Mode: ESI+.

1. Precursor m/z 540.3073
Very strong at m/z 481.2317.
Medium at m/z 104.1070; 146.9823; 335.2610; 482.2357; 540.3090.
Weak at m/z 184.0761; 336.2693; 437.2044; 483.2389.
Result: Ion formula C26H48NNaO7P+; adduct and structure open. Observed at 398 s.

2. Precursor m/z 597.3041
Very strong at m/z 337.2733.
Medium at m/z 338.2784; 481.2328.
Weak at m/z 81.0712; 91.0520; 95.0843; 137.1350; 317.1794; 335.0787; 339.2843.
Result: Ion formula C27H50O12P+; adduct and structure open. This scan alone may not settle the call. Observed at 399 s.

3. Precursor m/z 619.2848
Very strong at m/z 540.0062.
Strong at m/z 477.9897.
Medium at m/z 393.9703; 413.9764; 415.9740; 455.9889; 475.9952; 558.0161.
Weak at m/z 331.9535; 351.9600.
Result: Ion formula C27H49NaO12P+; adduct and structure open. This scan alone may not settle the call. Much of the strong signal is not assigned to this ion. Observed at 399 s.

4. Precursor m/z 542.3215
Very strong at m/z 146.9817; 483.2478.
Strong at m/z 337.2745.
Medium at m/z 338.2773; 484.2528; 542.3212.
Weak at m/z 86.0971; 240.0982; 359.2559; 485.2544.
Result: Likely formula C26H50NO7P ([M+Na]+, ion C26H50NNaO7P+). (p = 1.00). Observed at 408 s.
Peaks: 542.3212 = C26H50NNaO7P+ (precursor); 359.2559 = C21H36NaO3+; 337.2745 = C21H37O3+; 146.9817 = C2H5NaO4P+; 86.0971 = C5H12N+

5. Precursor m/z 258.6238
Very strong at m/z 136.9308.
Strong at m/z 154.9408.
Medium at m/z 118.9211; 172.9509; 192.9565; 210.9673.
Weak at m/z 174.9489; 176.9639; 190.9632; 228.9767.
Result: Likely inorganic or metal-containing ion. (p = 0.80). Observed at 413 s.

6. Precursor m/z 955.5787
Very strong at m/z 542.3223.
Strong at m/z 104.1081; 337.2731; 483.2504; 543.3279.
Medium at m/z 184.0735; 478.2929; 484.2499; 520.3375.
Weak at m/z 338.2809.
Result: Best ion formula, uncertain: C46H89N2O14P2+. This scan alone may not settle the call. (p = 0.81). Observed at 413 s.
Peaks: 484.2499 = C31H34NO4+; 184.0735 = C5H15NO4P+; 104.1081 = C5H14NO+

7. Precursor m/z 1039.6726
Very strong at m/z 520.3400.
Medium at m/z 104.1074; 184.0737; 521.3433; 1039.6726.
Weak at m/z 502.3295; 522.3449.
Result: Best ion formula, uncertain: C52H101N2O14P2+. Much of the strong signal is not assigned to this ion. Observed at 415 s.

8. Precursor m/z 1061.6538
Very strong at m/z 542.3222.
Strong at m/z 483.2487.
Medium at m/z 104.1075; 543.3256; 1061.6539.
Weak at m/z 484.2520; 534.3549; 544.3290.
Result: Best ion formula, uncertain: C52H100N2NaO14P2+. Much of the strong signal is not assigned to this ion. Observed at 415 s.

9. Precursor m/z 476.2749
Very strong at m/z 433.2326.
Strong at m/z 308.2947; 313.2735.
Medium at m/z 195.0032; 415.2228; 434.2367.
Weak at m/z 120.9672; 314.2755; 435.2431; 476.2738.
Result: A weak lead: LPE 16:0, C21H44NO7P, [M+Na]+. (p = 0.55). Observed at 424 s.
Peaks: 476.2738 = C21H44NNaO7P+ (precursor); 433.2326 = C19H39NaO7P+ loss of C2H5N; 415.2228 = C19H37NaO6P+ loss of C2H7NO; 308.2947 = C20H38NO+; 195.0032 = C3H9NaO6P+

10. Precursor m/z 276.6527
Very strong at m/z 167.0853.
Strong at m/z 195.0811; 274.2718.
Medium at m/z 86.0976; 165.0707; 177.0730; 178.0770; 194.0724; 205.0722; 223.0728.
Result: Likely inorganic or metal-containing ion. This scan alone may not settle the call. (p = 0.76). Observed at 428 s.

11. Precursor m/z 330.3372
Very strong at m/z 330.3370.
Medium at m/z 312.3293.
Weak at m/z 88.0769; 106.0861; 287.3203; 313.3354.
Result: Ion formula C20H44NO2+; adduct and structure open. This scan alone may not settle the call. Observed at 432 s.

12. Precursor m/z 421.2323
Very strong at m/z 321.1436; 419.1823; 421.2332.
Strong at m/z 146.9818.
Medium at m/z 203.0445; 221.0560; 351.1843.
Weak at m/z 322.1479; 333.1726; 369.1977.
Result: Likely formula C18H39O7P ([M+Na]+, ion C18H39NaO7P+). Observed at 446 s.

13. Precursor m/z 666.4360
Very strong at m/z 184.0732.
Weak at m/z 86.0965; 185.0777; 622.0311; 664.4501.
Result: A weak lead: PC 25:1;O2, C33H64NO10P, [M+H]+. (p = 0.80). Observed at 462 s.
Peaks: 184.0732 = C5H15NO4P+

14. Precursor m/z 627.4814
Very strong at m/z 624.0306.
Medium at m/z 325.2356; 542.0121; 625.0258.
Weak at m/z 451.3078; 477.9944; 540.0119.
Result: Best ion formula, uncertain: C34H68NaO8+. Much of the strong signal is not assigned to this ion. Observed at 471 s.

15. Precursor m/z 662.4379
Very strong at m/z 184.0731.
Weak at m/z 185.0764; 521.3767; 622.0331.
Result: Likely the lipid PS O-28:2 (C34H64NO9P, [M+H]+). (p = 0.74). Observed at 482 s.
Peaks: 184.0731 = C5H15NO4P+

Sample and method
Source given for the study: food metagenome
Instrument: maXis
Preparation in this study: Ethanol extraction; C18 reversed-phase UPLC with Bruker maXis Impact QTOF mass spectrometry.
Run details: method: C18 RP-UPLC, Bruker maXis Impact QTOF; extract: ethanol; material: food
Data set: ONR - Human Diet - QTOF
